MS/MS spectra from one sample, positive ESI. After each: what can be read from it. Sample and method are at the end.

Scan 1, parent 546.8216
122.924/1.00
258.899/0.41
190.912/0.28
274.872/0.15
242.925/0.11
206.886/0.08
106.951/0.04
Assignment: Reads as inorganic or metal-containing ion. RT 1.8 min.

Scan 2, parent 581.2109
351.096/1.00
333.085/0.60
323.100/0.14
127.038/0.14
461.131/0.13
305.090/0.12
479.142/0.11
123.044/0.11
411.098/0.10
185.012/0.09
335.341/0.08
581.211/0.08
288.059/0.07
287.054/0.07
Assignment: Ranked ion formulas (unconfirmed): C28H34N2NaO10+ 0.19. RT 4.2 min.

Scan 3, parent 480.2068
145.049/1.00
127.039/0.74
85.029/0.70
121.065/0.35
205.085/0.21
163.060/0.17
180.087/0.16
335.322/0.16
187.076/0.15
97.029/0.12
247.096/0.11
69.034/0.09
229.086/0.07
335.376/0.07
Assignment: Assigned ions: 205.085 C12H13O3+, 163.060 C6H11O5+, 145.049 C6H9O4+, 127.039 C6H7O3+, 121.065 C8H9O+, 85.029 C4H5O2+. [M+NH4]+ of C20H30O12; a weak lead is OCC1OC(OCCc2ccc(OC3OC(CO)C(O)C(O)C3O)cc2)C(O)C(O)C1O or something close to it. RT 3.1 min.

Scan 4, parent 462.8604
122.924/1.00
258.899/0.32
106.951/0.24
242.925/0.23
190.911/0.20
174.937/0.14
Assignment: Reads as inorganic or metal-containing ion. RT 1.8 min.

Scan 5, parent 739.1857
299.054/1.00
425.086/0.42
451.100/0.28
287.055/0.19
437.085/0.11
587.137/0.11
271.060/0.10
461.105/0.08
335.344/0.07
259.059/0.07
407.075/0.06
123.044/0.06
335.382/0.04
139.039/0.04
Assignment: Fragments: 437.085 C23H17O9+, 425.086 C22H17O9+, 299.054 C16H11O6+, 287.055 C15H11O6+. [M+H]+ of C36H34O17; a weak lead is OCC1OC(OC2C3c4c(O)cc(O)cc4OC2(c2ccc(O)c(O)c2)Oc2cc(O)c4c(c23)OC(c2ccc(O)c(O)c2)C(O)C4)C(O)C(O)C1O or something close to it. Class: Flavonoids. RT 4.2 min.
Chance of each structure for C36H34O17 [M+H]+: OCC1OC(OC2C3c4c(O)cc(O)cc4OC2(c2ccc(O)c(O)c2)Oc2cc(O)c4c(c23)OC(c2ccc(O)c(O)c2)C(O)C4)C(O)C(O)C1O: 13% | OCC1OC(Oc2cc(O)c3c(c2)OC2(c4ccc(O)c(O)c4)Oc4cc(O)c5c(c4C3C2O)OC(c2ccc(O)c(O)c2)C(O)C5)C(O)C(O)C1O (in silico): 4% | none of these: 83%

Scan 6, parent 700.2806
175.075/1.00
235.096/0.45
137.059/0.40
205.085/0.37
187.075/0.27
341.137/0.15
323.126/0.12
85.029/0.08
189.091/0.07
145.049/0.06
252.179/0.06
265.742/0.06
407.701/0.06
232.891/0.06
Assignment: [M+NH4]+ of C32H42O16; a weak lead is COc1cc(C2Oc3c(OC)cc(C=CCOC4OC(CO)C(O)C(O)C4O)cc3C2CO)ccc1OC1OC(CO)C(O)C(O)C1O or something close to it. Class: 2-arylbenzofuran flavonoids. A better scan would help confirm this. RT 3.9 min.

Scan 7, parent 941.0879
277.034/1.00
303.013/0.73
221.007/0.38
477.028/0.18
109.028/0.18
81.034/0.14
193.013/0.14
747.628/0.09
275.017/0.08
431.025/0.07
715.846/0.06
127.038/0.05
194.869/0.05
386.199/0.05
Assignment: Fragments: 477.028 C20H13O14+, 431.025 C19H11O12+, 277.034 C13H9O7+, 193.013 C9H5O5+, 109.028 C6H5O2+, 81.034 C5H5O+. Best ion formula, uncertain: C40H29O27+. Class: Tannins. RT 4.0 min.

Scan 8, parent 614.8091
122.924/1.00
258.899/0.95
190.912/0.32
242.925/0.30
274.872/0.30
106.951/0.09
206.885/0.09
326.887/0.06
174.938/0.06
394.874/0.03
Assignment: Reads as inorganic or metal-containing ion. RT 1.8 min.

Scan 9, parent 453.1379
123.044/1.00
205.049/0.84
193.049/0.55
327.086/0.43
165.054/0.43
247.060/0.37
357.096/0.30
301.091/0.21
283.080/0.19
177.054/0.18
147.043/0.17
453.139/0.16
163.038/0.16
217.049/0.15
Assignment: Fragments: 327.086 C18H15O6+, 205.049 C11H9O4+, 193.049 C10H9O4+, 123.044 C7H7O2+. [M+H]+ of C21H24O11; a weak lead is Catechin 6-C-glucoside, OCC1OC(c2c(O)cc3c(c2O)CC(O)C(c2ccc(O)c(O)c2)O3)C(O)C(O)C1O or something close to it. Class: Flavonoids. RT 2.0 min.
Chance of each structure for C21H24O11 [M+H]+: Catechin 6-C-glucoside, OCC1OC(c2c(O)cc3c(c2O)CC(O)C(c2ccc(O)c(O)c2)O3)C(O)C(O)C1O: 12% | epicatechin 8-C-beta-D-glucopyranoside, OCC1OC(c2c(O)cc(O)c3c2OC(c2ccc(O)c(O)c2)C(O)C3)C(O)C(O)C1O: 6% | O=C(Cc1ccc(O)c(O)c1)Cc1c(O)cc(O)c(C2OC(CO)C(O)C(O)C2O)c1O: 4% | none of these: 78%

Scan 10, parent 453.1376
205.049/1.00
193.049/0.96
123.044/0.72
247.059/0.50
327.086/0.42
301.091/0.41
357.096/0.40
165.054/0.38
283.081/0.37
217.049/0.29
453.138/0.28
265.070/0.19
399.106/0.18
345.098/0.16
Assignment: Fragments: 205.049 C11H9O4+, 193.049 C10H9O4+, 123.044 C7H7O2+. [M+H]+ of C21H24O11; a weak lead is Catechin 6-C-glucoside, OCC1OC(c2c(O)cc3c(c2O)CC(O)C(c2ccc(O)c(O)c2)O3)C(O)C(O)C1O or something close to it. Class: Flavonoids. RT 3.3 min.
Chance of each structure for C21H24O11 [M+H]+: Catechin 6-C-glucoside, OCC1OC(c2c(O)cc3c(c2O)CC(O)C(c2ccc(O)c(O)c2)O3)C(O)C(O)C1O: 14% | epicatechin 8-C-beta-D-glucopyranoside, OCC1OC(c2c(O)cc(O)c3c2OC(c2ccc(O)c(O)c2)C(O)C3)C(O)C(O)C1O: 6% | O=C(Cc1ccc(O)c(O)c1)Cc1c(O)cc(O)c(C2OC(CO)C(O)C(O)C2O)c1O: 4% | none of these: 76%

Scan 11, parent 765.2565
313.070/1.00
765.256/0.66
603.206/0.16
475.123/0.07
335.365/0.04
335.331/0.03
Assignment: Best ion formula, uncertain: C34H46NaO18+. RT 4.0 min.
Chance of each structure for C34H46O18 [M+Na]+: Eleutheroside E, COc1cc(C2OCC3C(c4cc(OC)c(OC5OC(CO)C(O)C(O)C5O)c(OC)c4)OCC23)cc(OC)c1OC1OC(CO)C(O)C(O)C1O: 30% | none of these: 70%

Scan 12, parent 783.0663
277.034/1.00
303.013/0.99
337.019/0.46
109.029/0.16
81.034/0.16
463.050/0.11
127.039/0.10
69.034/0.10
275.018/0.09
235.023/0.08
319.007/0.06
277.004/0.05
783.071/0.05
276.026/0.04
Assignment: Peaks explained: 337.019 C14H9O10+, 277.034 C13H9O7+. C34H23O22+; most likely C34H22O22 as [M+H]+. No structure assigned. Class: Tannins. RT 3.9 min.

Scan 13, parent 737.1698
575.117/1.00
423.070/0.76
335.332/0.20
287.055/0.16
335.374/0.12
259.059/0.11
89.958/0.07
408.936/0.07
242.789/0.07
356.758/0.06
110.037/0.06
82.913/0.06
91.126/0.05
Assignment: C36H33O17+; most likely C36H32O17 as [M+H]+. No structure assigned. A better scan would help confirm this. RT 4.1 min.

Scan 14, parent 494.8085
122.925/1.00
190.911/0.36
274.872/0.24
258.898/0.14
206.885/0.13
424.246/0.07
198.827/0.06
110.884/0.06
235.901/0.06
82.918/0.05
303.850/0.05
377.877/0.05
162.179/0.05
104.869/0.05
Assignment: Reads as inorganic or metal-containing ion. RT 1.8 min.

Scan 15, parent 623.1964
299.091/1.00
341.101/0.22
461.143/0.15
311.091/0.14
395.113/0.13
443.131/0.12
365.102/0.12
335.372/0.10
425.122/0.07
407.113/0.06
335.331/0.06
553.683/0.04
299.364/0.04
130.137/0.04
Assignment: Main product ions: 341.101 C19H17O6+, 299.091 C17H15O5+. C29H35O15+; most likely C29H34O15 as [M+H]+. No structure assigned. RT 4.3 min.

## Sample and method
Sample origin: Arctostaphylos uva-ursi
Acquired on: Orbitrap Fusion
Study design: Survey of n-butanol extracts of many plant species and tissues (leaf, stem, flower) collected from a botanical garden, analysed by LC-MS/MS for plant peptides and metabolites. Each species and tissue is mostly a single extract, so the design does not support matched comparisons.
Material: flower
Setting: botanical garden, adult live plants
Project: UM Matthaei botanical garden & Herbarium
